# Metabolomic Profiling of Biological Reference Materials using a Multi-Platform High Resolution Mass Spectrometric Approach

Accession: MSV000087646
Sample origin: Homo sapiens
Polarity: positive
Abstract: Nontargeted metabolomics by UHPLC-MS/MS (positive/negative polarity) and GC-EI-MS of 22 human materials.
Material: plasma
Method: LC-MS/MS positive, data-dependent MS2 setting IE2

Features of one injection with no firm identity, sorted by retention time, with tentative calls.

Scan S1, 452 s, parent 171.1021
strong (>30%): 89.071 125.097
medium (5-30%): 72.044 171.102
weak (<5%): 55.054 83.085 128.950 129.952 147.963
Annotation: Losses from the precursor: CH2O2 to 125.097.

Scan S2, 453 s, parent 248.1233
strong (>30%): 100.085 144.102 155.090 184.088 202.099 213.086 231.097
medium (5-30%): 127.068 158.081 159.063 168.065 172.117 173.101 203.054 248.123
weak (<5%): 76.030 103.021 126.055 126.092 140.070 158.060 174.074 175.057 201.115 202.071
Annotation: Best ion formula, uncertain: C9H18N3O5+. Another ion of the same compound would help confirm this.

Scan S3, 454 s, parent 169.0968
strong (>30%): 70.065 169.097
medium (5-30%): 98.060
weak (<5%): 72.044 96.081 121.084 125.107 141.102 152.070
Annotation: [M+H]+ of C8H12N2O2, probably Cyclo(-Ala-Pro), CC1N=C(O)C2CCCN2C1=O. Likely class: Carboxylic acids and derivatives. Confidence 0.71.
Chance of each structure for C8H12N2O2 [M+H]+: Cyclo(-Ala-Pro), CC1N=C(O)C2CCCN2C1=O: 0.71 | not listed: 0.29
Assigned peaks: 169.097 C8H13N2O2+ (precursor) | 141.102 C7H13N2O+ (loss of CO) | 98.060 C5H8NO+ (loss of C3H5NO) | 72.044 C3H6NO+ (loss of C5H7NO) | 70.065 C4H8N+ pyrrolinium (proline/pyrrolidine immonium)

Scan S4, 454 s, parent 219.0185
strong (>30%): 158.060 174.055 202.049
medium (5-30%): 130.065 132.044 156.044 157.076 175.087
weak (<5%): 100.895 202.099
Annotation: Not annotated.

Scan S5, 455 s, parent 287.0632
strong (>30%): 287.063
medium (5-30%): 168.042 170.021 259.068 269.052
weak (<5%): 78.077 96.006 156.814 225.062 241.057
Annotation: Ion C12H12N2NaO5+, likely [M+Na]+ of C12H12N2O5; structure open. Confidence 0.79.
Chance of each structure for C12H12N2O5 [M+Na]+: O=CNC(CC1(O)C(=O)Nc2ccccc21)C(=O)O (in silico): 0.13 | not listed: 0.87
Assigned peaks: 287.063 C12H12N2NaO5+ (precursor) | 269.052 C12H10N2NaO4+ (loss of H2O) | 259.068 C11H12N2NaO4+ (loss of CO) | 241.057 C11H10N2NaO3+ (loss of CH2O2) | 225.062 C11H10N2NaO2+ (loss of CH2O3) | 170.021 C8H5NNaO2+ (loss of C4H7NO3) | 168.042 C9H7NNaO+ (loss of C3H5NO4) | 96.006 C2H3NNaO2+ (loss of C10H9NO3)

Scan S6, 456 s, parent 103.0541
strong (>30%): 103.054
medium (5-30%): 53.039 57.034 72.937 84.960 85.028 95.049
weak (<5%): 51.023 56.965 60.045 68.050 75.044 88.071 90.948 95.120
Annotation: The ion is C8H7+. This scan alone may not settle the call.

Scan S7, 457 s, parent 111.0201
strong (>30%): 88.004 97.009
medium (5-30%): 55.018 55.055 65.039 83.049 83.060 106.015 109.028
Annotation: Best ion formula, uncertain: C4H8KO+. Another ion of the same compound would help confirm this. Much of the strong signal is not assigned to this ion.

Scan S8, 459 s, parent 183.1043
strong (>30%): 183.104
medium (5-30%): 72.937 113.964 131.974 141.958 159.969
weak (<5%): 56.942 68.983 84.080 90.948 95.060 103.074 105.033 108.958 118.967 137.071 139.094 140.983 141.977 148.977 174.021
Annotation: Likely inorganic or metal-containing ion. Confidence 0.80.

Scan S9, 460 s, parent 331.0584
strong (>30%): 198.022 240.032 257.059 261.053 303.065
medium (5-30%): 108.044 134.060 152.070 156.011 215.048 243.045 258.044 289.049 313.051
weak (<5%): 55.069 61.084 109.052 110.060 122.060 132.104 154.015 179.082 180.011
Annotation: Ion C12H15N2O7S+, likely [M+H]+ of C12H14N2O7S; structure open. Confidence 0.76.
Chance of each structure for C12H14N2O7S [M+H]+: CC(=O)Nc1ccc(O)c(S(=O)(=O)CC(NC=O)C(=O)O)c1 (in silico): 0.14 | not listed: 0.86
Assigned peaks: 303.065 C11H15N2O6S+ (loss of CO) | 289.049 C10H13N2O6S+ (loss of C2H2O) | 261.053 C9H13N2O5S+ (loss of C3H2O2) | 257.059 C10H13N2O4S+ (loss of C2H2O3) | 240.032 C10H10NO4S+ (loss of C2H5NO3) | 215.048 C8H11N2O3S+ (loss of C4H4O4) | 198.022 C8H8NO3S+ (loss of C4H7NO4) | 156.011 C6H6NO2S+ (loss of C6H9NO5) | 152.070 C8H10NO2+ (loss of C4H5NO5S) | 134.060 C8H8NO+ (loss of C4H7NO6S) | 122.060 C7H8NO+ | 108.044 C6H6NO+

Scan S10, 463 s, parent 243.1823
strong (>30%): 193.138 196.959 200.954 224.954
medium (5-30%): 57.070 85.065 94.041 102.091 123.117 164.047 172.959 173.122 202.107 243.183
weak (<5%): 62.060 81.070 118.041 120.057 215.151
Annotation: Fragments with one fitting formula: 123.117 C9H15+, 102.091 C5H12NO+, 57.070 C4H9+.

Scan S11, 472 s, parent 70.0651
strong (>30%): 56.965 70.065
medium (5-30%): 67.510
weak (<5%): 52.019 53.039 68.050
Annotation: The ion is C4H8N+. Another ion of the same compound would help confirm this.

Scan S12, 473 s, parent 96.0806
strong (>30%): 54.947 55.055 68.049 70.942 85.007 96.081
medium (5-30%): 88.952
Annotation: Best ion formula, uncertain: C6H10N+.

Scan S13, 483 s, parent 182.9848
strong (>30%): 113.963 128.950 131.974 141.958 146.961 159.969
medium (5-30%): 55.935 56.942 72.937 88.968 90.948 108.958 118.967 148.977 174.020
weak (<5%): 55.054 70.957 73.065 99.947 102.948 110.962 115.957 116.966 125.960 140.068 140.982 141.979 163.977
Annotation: Likely inorganic or metal-containing ion. Confidence 0.80.

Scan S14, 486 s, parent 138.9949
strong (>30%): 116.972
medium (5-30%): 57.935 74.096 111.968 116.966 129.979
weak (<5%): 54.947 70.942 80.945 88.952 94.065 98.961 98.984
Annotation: Likely inorganic or metal-containing ion. Confidence 0.80.

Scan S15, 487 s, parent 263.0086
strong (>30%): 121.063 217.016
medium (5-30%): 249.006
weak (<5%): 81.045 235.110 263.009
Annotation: Candidate ion formulas, none certain: C8H9Cl2N4O2+ (score 0.18, explains 89%).

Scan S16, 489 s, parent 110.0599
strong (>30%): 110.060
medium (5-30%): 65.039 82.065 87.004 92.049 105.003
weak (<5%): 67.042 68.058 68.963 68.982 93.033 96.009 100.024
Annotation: Best ion formula, uncertain: C6H8NO+. Confidence 0.89.
Assigned peaks: 110.060 C6H8NO+ (precursor) | 93.033 C6H5O+ (loss of NH3) | 92.049 C6H6N+ (loss of H2O) | 82.065 C5H8N+ (loss of CO) | 65.039 C5H5+ (loss of CH3NO)

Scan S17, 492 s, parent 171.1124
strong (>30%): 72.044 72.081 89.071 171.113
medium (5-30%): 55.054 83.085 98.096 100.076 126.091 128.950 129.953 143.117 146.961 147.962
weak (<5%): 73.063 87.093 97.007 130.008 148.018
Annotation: Ion C8H15N2O2+, likely [M+H]+ of C8H14N2O2; structure open. Likely class: Carboxylic acids and derivatives. Confidence 0.86.
Chance of each structure for C8H14N2O2 [M+H]+: 2-methyl-5-propan-2-yl-2,5-dihydropyrazine-3,6-diol, CC1N=C(O)C(C(C)C)N=C1O: 0.18 | not listed: 0.82
Assigned peaks: 171.113 C8H15N2O2+ (precursor) | 143.117 C7H15N2O+ (loss of CO) | 126.091 C7H12NO+ (loss of CH3NO) | 100.076 C5H10NO+ (loss of C3H5NO) | 98.096 C6H12N+ (loss of C2H3NO2) | 89.071 C3H9N2O+ (loss of C5H6O) | 83.085 C6H11+ (loss of C2H4N2O2) | 72.081 C4H10N+ (loss of C4H5NO2) | 72.044 C3H6NO+ (loss of C5H9NO) | 55.054 C4H7+ (loss of C4H8N2O2)

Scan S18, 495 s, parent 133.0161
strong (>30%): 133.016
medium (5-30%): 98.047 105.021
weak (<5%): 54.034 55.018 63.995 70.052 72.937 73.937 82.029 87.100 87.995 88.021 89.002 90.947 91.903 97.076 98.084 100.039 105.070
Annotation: Best ion formula, uncertain: C4H6ClN2O+. Confidence 0.65.
Chance of each structure for C4H5ClN2O [M+H]+: 2-chloro-5-methyl-4H-pyrazol-3-one, CC1=NN(Cl)C(=O)C1: 0.18 | 1-chloro-5-iminopyrrolidin-2-one, N=C1CCC(=O)N1Cl: 0.15 | not listed: 0.67
Assigned peaks: 133.016 C4H6ClN2O+ (precursor) | 105.021 C3H6ClN2+ (loss of CO) | 87.995 C3H3ClN+ (loss of CH3NO) | 82.029 C4H4NO+ (loss of H2ClN) | 63.995 CH3ClN+ (loss of C3H3NO) | 55.018 C3H3O+ (loss of CH3ClN2) | 54.034 C3H4N+ (loss of CH2ClNO)

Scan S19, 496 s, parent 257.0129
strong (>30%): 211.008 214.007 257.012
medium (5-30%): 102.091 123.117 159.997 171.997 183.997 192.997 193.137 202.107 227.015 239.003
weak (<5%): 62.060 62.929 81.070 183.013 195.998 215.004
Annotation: Best ion formula, uncertain: C10H8ClN2O4+. The selected precursor is its M+2 isotope peak.
